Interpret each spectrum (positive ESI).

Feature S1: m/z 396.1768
74.0606 | 13.9 (C3H8NO+)
84.0437 | 14.8 (C4H6NO+)
102.0556 | 12.3 (C4H8NO2+)
107.0486 | 5.7 (C7H7O+)
120.0807 | 100.0 (C8H10N+)
136.0755 | 25.0 (C8H10NO+)
139.0855 | 9.4 (C7H11N2O+)
140.0713 | 78.4 (C7H10NO2+)
149.0576 | 7.1
150.0552 | 5.5 (C8H8NO2+)
158.0811 | 37.0 (C7H12NO3+)
159.0863 | 6.9
166.0853 | 44.8 (C9H12NO2+)
167.0832 | 15.3
168.0654 | 11.6 (C8H10NO3+)
185.0930 | 38.3 (C8H13N2O3+)
192.0326 | 5.3
203.1028 | 19.3 (C8H15N2O4+)
213.0883 | 5.8 (C9H13N2O4+)
221.1276 | 7.1 (C12H17N2O2+)
251.1130 | 5.4 (C10H19O7+)
267.1348 | 12.9 (C13H19N2O4+)
[M+H]+ of C18H25N3O7; probably Glu-Thr-Phe, CC(O)C(NC(=O)C(N)CCC(=O)O)C(=O)NC(Cc1ccccc1)C(=O)O or a near isomer. (p = 0.73). Observed at 103 s.
Chance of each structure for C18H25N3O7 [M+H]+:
Glu-Thr-Phe, CC(O)C(NC(=O)C(N)CCC(=O)O)C(=O)NC(Cc1ccccc1)C(=O)O 73%
something else 27%

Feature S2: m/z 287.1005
91.0548 | 28.5 (C7H7+)
123.0520 | 26.5 (C4H8N2NaO+)
123.0818 | 6.9
124.0080 | 10.9
124.0865 | 30.8
142.0180 | 8.9
151.0486 | 22.3 (C5H8N2NaO2+)
152.0305 | 17.9
159.0418 | 9.4 (C8H8NaO2+)
169.0594 | 35.3 (C5H10N2NaO3+)
190.0976 | 13.7
203.0343 | 9.2 (C11H7O4+ (C2H9N2Na lost))
235.1171 | 13.8
242.0802 | 12.1 (C12H13NNaO3+ (CH3NO lost))
253.1285 | 7.3
259.0713 | 9.6
263.1140 | 15.1
264.1021 | 7.0
270.0738 | 33.3 (C13H13NNaO4+ (NH3 lost))
277.0831 | 7.5
281.1259 | 15.8
287.1010 | 100.0 (C13H16N2NaO4+ (precursor))
[M+Na]+ of C13H16N2O4; best candidate, uncertain: Phenylacetylglutamine, NC(=O)CCC(NC(=O)Cc1ccccc1)C(=O)O. Likely class: Carboxylic acids and derivatives. (p = 0.56). Observed at 108 s.
Chance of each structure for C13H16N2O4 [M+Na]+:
Phenylacetylglutamine, NC(=O)CCC(NC(=O)Cc1ccccc1)C(=O)O 56%
something else 44%

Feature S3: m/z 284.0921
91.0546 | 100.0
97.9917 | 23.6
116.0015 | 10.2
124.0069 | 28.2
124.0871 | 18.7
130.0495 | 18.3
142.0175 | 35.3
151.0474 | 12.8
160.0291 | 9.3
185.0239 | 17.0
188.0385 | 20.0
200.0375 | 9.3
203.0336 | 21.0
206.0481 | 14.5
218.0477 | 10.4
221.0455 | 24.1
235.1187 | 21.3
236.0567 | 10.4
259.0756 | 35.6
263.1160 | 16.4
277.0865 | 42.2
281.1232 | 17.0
Low-mass fragments fit 130.0495 C5H8NO3+, 91.0546 C7H7+. Commonly read as 91.0546 (benzyl or tropylium), though other structures fit. Observed at 111 s.

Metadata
Source: Homo sapiens
Acquired on: maXis
Preparation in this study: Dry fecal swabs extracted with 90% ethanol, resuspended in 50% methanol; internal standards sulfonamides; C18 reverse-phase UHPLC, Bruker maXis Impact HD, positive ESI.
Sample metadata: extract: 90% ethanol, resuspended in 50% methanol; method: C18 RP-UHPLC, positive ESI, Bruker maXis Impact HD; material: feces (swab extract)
Data set: feeding study
Tags: human, fecal, swab wash test
